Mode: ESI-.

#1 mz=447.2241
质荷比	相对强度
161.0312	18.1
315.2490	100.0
Tentative composition C21H35O10-. A better scan would help confirm this. Much of the strong signal is not assigned to this ion. Elutes at 50.8 min. Energy setting: 35.

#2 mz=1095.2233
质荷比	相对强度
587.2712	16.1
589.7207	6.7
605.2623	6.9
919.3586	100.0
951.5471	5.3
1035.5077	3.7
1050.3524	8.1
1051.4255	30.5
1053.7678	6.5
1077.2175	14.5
Tentative composition C50H47O28-. Another ion of the same compound would help confirm this. Much of the strong signal is not assigned to this ion. Elutes at 51.1 min. Energy setting: 35.

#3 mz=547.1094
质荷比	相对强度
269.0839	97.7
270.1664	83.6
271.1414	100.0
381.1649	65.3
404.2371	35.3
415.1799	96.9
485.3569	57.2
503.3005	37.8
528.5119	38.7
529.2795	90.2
Tentative composition C25H23O14-. Much of the strong signal is not assigned to this ion. Elutes at 51.2 min. Energy setting: 35.

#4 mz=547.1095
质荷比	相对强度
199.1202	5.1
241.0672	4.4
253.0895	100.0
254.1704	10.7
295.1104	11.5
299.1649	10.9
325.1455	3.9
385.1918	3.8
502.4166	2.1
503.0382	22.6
Tentative composition C25H23O14-. A better scan would help confirm this. Elutes at 51.4 min. Energy setting: 35.

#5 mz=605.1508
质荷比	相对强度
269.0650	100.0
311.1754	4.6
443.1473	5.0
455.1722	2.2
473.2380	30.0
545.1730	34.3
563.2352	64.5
Tentative composition C28H29O15-. A better scan would help confirm this. Much of the strong signal is not assigned to this ion. Elutes at 51.3 min. Energy setting: 35.

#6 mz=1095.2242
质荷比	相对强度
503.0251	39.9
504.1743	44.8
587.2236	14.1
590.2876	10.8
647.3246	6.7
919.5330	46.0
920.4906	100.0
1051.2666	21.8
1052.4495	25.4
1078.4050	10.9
Tentative composition C50H47O28-. Much of the strong signal is not assigned to this ion. Elutes at 51.2 min. Energy setting: 35.

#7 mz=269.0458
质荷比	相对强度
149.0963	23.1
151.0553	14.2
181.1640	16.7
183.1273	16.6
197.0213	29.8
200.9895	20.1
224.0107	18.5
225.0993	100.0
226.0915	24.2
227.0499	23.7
Tentative composition C15H9O5-. Elutes at 50.6 min. Energy setting: 35.

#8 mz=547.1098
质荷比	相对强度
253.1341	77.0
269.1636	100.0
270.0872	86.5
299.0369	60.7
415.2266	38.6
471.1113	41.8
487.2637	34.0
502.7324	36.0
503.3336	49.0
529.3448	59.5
Tentative composition C25H23O14-. A better scan would help confirm this. Much of the strong signal is not assigned to this ion. Elutes at 51.3 min. Energy setting: 35.

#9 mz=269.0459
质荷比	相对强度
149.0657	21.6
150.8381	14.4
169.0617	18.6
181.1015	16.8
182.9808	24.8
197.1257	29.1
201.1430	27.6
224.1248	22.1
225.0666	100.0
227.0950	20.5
Tentative composition C15H9O5-. A better scan would help confirm this. Elutes at 50.9 min. Energy setting: 35.

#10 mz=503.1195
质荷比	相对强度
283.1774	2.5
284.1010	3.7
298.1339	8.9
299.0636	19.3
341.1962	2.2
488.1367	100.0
Tentative composition C24H23O12-. A better scan would help confirm this. Much of the strong signal is not assigned to this ion. Elutes at 51.1 min. Energy setting: 35.

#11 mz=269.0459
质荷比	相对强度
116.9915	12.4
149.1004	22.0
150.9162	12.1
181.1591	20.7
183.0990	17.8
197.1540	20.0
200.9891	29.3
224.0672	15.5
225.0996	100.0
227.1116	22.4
Tentative composition C15H9O5-. A better scan would help confirm this. Elutes at 50.5 min. Energy setting: 35.

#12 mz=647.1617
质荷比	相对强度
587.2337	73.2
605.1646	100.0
Tentative composition C30H31O16-. A better scan would help confirm this. Much of the strong signal is not assigned to this ion. Elutes at 50.7 min. Energy setting: 35.

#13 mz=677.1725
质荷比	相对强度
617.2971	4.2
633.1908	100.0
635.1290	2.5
Candidate ion formulas, none certain: C23H39N2O17P2-, score 0.18. Elutes at 51.3 min. Energy setting: 35.

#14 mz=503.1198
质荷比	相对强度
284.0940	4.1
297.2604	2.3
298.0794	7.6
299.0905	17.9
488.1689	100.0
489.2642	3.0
Tentative composition C24H23O12-. A better scan would help confirm this. Much of the strong signal is not assigned to this ion. Elutes at 51.2 min. Energy setting: 35.

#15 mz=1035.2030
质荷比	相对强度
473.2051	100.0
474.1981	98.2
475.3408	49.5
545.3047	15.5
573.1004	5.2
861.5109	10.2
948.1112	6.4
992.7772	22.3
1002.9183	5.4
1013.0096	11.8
Tentative composition C48H43O26-. Elutes at 50.6 min. Energy setting: 35.

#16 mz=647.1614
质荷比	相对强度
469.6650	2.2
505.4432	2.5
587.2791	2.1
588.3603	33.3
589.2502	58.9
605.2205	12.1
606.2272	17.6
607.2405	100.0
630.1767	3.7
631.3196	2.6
Tentative composition C30H31O16-. A better scan would help confirm this. Much of the strong signal is not assigned to this ion. Elutes at 50.7 min. Energy setting: 35.

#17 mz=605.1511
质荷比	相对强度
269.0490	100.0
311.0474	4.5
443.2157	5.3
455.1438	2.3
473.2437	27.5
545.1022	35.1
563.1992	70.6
Tentative composition C28H29O15-. Much of the strong signal is not assigned to this ion. Elutes at 51.4 min. Energy setting: 35.

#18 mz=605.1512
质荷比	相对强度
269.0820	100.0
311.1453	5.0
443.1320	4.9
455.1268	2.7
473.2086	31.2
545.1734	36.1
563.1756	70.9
Tentative composition C28H29O15-. A better scan would help confirm this. Much of the strong signal is not assigned to this ion. Elutes at 50.9 min. Energy setting: 35.

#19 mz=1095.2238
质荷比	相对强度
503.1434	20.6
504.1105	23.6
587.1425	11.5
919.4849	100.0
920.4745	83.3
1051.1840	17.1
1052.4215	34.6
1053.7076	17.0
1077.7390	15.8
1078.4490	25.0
Tentative composition C50H47O28-. Another ion of the same compound would help confirm this. Much of the strong signal is not assigned to this ion. Elutes at 51.1 min. Energy setting: 35.

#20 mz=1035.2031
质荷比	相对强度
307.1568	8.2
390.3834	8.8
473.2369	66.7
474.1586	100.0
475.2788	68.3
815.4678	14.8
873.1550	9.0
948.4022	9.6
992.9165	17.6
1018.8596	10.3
Tentative composition C48H43O26-. Elutes at 50.6 min. Energy setting: 35.

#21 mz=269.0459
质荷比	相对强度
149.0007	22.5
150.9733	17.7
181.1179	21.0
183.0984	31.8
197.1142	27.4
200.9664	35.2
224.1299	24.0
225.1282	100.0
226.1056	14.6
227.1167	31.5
Tentative composition C15H9O5-. A better scan would help confirm this. Elutes at 50.9 min. Energy setting: 35.

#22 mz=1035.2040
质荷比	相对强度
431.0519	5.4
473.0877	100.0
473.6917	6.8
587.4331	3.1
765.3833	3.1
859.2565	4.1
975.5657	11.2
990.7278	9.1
Tentative composition C48H43O26-. Confidence 0.72. Elutes at 50.5 min. Energy setting: 35.

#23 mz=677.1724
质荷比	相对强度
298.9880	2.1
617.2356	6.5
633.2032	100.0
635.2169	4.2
Candidate ion formulas, none certain: C28H37O17S-, score 0.13. Elutes at 51.3 min. Energy setting: 35.

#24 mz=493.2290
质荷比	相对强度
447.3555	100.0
Tentative composition C22H37O12-. Another ion of the same compound would help confirm this. Much of the strong signal is not assigned to this ion. Elutes at 50.8 min. Energy setting: 35.

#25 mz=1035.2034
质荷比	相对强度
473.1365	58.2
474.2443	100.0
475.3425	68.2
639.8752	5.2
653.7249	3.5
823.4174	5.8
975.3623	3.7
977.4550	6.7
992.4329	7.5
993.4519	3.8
Tentative composition C48H43O26-. A better scan would help confirm this. Elutes at 50.5 min. Energy setting: 35.

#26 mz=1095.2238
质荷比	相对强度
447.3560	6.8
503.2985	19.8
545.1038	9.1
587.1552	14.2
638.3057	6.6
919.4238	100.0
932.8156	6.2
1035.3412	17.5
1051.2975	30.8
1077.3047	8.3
Tentative composition C50H47O28-. Another ion of the same compound would help confirm this. Much of the strong signal is not assigned to this ion. Elutes at 51.1 min. Energy setting: 35.

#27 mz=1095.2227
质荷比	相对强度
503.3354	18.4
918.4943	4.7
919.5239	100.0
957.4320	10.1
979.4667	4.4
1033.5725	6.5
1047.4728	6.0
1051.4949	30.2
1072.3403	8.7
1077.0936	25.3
Tentative composition C50H47O28-. Another ion of the same compound would help confirm this. Much of the strong signal is not assigned to this ion. Elutes at 51.1 min. Energy setting: 35.

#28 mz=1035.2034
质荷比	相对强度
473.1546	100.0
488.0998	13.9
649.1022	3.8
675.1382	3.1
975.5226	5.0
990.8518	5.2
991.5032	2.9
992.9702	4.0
Tentative composition C48H43O26-. Confidence 0.81. Elutes at 50.5 min. Energy setting: 35.

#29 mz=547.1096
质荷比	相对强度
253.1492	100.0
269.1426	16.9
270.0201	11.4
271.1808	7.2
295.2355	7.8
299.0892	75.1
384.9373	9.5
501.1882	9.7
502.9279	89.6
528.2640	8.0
Tentative composition C25H23O14-. A better scan would help confirm this. Much of the strong signal is not assigned to this ion. Elutes at 51.3 min. Energy setting: 35.

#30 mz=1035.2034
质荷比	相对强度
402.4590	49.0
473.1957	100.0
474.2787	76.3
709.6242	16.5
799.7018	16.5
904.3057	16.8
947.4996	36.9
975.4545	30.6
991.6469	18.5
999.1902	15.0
Tentative composition C48H43O26-. Much of the strong signal is not assigned to this ion. Elutes at 50.5 min. Energy setting: 35.

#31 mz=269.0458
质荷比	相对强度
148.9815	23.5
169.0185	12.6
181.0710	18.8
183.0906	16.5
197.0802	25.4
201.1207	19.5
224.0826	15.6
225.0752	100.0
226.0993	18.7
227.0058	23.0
Tentative composition C15H9O5-. A better scan would help confirm this. Elutes at 50.7 min. Energy setting: 35.

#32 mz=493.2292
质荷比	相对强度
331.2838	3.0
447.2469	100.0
Tentative composition C22H37O12-. Another ion of the same compound would help confirm this. Much of the strong signal is not assigned to this ion. Elutes at 50.9 min. Energy setting: 35.

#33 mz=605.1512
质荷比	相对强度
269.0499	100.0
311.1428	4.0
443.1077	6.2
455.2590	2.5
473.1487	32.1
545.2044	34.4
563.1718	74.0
Ion formula C28H29O15-; adduct and structure open. A better scan would help confirm this. Elutes at 50.8 min. Energy setting: 35.

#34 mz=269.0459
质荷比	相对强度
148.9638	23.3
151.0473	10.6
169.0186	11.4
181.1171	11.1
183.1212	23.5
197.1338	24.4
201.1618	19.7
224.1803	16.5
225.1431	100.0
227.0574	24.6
Tentative composition C15H9O5-. A better scan would help confirm this. Elutes at 51.0 min. Energy setting: 35.

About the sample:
Listed for the study as a whole: Petroselinum crispum, blank sample
Instrument: LTQ-FT (Thermo Fisher Scientific)
Run details: treatment: greenhouse grown, 15N labeled; organism: Petroselinum crispum; tissue: shoot
Dataset: LC-MS analysis of parsley
Accession: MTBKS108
